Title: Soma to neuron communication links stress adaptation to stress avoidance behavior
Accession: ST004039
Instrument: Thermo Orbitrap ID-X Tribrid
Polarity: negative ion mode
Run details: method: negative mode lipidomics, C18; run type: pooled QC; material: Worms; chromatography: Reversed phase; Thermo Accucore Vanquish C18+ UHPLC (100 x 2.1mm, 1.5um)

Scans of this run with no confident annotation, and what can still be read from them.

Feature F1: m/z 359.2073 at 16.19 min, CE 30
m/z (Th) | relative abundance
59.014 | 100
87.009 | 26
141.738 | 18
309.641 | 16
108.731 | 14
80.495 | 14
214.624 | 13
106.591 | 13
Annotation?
The ion is C18H31O7-. (p = 0.98) The spectrum may be mixed.
Peak assignments: 59.014 C2H3O2-; 87.009 C3H3O3-

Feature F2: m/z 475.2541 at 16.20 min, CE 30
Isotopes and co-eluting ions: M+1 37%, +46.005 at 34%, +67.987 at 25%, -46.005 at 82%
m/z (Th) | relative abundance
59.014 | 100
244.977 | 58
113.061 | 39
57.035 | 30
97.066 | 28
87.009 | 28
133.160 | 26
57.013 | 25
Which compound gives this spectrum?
Best ion formula, uncertain: C23H39O10-. This scan alone may not settle the call. (p = 0.81).
Peak assignments: 57.035 C3H5O-; 59.014 C2H3O2-; 87.009 C3H3O3-; 97.066 C6H9O-; 113.061 C6H9O2-

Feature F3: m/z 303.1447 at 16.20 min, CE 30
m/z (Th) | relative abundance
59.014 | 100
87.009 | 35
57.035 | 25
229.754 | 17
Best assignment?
The ion is C14H23O7-. This scan alone may not settle the call. (p = 0.96) The spectrum may be mixed.
Peak assignments: 57.035 C3H5O-; 59.014 C2H3O2-; 87.009 C3H3O3-

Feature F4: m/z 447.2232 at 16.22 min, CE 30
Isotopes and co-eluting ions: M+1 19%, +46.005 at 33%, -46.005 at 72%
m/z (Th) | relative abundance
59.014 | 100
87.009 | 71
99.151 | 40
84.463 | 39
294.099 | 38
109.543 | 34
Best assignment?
Best ion formula, uncertain: C21H35O10-. (p = 0.89).
Peak assignments: 59.014 C2H3O2-; 87.009 C3H3O3-

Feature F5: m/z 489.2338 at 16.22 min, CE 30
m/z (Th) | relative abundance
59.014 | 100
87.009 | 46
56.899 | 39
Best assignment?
Best ion formula, uncertain: C23H37O11-. This scan alone may not settle the call. (p = 0.83) The spectrum may be mixed.
Peak assignments: 59.014 C2H3O2-; 87.009 C3H3O3-

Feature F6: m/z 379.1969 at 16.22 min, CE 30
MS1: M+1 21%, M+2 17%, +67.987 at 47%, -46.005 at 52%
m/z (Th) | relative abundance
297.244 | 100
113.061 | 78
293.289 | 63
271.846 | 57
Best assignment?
Best ion formula, uncertain: C17H31O9-. This scan alone may not settle the call. Much of the strong signal is not assigned to this ion.

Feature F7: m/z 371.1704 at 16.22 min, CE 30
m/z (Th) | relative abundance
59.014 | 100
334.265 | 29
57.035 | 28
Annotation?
Best ion formula, uncertain: C18H27O8-. (p = 0.90) The spectrum may be mixed.
Peak assignments: 57.035 C3H5O-; 59.014 C2H3O2-

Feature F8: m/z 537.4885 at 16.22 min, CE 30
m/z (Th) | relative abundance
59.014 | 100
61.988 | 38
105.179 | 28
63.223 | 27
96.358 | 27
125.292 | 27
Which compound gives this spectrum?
The ion is C34H65O4-. This scan alone may not settle the call. Much of the strong signal is not assigned to this ion. The spectrum may be mixed.

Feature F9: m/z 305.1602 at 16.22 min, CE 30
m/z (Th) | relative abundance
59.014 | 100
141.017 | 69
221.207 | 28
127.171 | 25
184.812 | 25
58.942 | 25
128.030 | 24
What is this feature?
Best ion formula, uncertain: C14H25O7-. This scan alone may not settle the call. Much of the strong signal is not assigned to this ion. The spectrum may be mixed.

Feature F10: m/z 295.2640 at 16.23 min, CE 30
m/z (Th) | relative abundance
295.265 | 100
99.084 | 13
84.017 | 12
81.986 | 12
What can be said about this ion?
The ion is C19H35O2-. May be an in-source fragment. The spectrum may be mixed.

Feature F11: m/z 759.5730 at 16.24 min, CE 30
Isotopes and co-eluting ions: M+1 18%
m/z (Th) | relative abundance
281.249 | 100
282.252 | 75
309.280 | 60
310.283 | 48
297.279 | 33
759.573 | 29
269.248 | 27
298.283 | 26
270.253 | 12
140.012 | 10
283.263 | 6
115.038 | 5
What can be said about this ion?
Probably PE 37:1, C42H82NO8P, as [M-H]-. The selected precursor is its M+1 isotope peak. (p = 0.87)

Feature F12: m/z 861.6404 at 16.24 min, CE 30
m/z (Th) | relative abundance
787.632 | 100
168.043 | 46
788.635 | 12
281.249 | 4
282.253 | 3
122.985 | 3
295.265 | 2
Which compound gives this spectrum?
The ion is C47H91NO10P-. The selected precursor is its M+1 isotope peak. The spectrum may be mixed.

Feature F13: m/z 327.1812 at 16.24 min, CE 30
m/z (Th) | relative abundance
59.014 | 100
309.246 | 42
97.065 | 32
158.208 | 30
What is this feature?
Best ion formula, uncertain: C17H27O6-. (p = 0.52) The spectrum may be mixed.
Peak assignments: 59.014 C2H3O2-; 97.065 C6H9O-

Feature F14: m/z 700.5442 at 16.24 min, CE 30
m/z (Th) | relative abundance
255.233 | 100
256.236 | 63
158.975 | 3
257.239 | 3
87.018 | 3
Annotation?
Best ion formula, uncertain: C40H75O9-. The selected precursor is its M+1 isotope peak. (p = 0.71)

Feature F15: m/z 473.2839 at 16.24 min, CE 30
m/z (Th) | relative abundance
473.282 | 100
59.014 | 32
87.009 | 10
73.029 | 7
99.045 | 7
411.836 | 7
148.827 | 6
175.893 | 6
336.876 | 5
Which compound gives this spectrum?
Not annotated. The spectrum may be mixed.

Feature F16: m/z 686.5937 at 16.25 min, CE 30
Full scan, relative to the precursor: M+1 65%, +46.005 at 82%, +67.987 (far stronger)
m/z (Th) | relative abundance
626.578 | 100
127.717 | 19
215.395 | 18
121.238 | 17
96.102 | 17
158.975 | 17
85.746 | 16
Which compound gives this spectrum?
Best ion formula, uncertain: C40H80NO7-.

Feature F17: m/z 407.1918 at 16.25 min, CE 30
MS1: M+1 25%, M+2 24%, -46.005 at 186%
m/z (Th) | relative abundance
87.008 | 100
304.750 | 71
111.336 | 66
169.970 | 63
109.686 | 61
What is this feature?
Best ion formula, uncertain: C18H31O10-. Much of the strong signal is not assigned to this ion.

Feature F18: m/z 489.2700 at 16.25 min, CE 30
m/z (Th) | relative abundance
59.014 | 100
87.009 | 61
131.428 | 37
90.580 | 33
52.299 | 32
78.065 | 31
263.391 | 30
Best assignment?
Best ion formula, uncertain: C24H41O10-. This scan alone may not settle the call. Much of the strong signal is not assigned to this ion. The spectrum may be mixed.

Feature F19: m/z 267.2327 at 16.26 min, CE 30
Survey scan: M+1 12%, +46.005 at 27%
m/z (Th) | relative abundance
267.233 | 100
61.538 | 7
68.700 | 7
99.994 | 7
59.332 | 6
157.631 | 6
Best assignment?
The ion is C17H31O2-. May be an in-source fragment.
